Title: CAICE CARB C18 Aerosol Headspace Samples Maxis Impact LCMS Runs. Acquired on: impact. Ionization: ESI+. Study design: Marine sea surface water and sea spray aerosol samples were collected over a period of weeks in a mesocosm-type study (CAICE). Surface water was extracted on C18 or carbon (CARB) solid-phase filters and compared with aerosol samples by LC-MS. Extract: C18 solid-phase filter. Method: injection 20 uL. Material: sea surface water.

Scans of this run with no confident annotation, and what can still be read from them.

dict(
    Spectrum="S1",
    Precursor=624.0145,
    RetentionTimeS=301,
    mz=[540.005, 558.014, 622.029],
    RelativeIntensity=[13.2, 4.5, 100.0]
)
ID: Reads as inorganic or metal-containing ion. A better scan would help confirm this. Estimated probability 0.56.

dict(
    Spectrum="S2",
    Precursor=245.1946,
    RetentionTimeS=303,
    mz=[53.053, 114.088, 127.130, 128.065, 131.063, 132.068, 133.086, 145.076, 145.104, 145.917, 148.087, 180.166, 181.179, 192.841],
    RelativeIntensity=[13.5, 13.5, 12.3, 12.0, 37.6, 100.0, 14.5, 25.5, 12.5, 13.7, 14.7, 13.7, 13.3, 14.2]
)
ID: Losses from the precursor: CH2O2 + H2O to 181.179.

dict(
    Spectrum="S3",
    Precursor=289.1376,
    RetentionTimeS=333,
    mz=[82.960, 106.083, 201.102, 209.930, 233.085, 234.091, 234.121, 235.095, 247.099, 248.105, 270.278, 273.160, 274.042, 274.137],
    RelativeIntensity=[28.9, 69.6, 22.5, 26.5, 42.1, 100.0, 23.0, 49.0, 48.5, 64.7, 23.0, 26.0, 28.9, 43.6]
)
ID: Not annotated.

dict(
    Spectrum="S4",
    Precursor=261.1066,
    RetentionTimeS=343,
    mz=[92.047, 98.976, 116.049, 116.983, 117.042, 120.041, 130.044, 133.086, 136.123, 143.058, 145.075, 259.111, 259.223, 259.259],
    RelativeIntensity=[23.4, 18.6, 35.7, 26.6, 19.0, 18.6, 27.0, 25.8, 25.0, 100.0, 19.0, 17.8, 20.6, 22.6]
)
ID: Candidate ion formulas, none certain: C10H17N2O6+, score 0.14.

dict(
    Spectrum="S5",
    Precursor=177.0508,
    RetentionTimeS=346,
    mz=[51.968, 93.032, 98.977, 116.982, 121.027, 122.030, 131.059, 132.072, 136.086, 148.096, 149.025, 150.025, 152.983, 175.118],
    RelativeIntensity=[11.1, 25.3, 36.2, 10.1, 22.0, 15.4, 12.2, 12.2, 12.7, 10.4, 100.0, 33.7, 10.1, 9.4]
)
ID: Ion formula probably C8H10NaO3+. A better scan would help confirm this. Much of the strong signal is not assigned to this ion.

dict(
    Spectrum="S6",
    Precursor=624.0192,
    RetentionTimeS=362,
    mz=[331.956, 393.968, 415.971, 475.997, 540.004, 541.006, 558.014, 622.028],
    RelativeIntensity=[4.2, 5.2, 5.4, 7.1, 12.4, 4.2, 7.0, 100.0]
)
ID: Reads as inorganic or metal-containing ion. A better scan would help confirm this. Estimated probability 0.77.

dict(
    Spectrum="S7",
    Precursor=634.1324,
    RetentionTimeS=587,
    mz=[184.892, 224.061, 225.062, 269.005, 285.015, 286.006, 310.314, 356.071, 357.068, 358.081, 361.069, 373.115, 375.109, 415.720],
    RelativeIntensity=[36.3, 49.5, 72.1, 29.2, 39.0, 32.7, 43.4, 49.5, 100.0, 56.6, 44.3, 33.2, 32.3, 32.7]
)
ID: Candidate ion formulas, none certain: C28H28NO16+, score 0.08.

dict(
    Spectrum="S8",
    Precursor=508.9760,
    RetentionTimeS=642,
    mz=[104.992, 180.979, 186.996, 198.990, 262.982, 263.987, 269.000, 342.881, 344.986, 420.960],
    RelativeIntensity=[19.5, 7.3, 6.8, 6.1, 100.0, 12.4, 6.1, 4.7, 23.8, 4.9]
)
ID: Reads as inorganic or metal-containing ion. Estimated probability 0.80.

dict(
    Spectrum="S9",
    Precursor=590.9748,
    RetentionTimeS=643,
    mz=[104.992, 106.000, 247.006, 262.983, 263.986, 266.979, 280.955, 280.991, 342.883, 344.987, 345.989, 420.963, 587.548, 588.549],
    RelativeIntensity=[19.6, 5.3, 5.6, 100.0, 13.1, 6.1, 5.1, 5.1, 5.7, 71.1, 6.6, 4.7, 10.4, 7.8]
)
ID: Reads as inorganic or metal-containing ion. Estimated probability 0.80.

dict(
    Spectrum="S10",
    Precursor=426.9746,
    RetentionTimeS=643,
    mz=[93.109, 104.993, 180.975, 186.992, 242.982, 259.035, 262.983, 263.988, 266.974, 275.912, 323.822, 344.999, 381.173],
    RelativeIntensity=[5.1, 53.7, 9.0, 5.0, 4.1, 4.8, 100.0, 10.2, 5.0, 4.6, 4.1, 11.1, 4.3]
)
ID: Reads as inorganic or metal-containing ion. A better scan would help confirm this. Estimated probability 0.74.

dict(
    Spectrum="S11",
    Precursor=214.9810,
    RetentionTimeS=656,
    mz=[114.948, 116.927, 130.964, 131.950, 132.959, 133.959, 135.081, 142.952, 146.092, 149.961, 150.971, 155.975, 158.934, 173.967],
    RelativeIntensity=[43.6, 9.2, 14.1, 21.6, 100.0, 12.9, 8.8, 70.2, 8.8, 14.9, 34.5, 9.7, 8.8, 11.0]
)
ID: Reads as inorganic or metal-containing ion. Estimated probability 0.80.
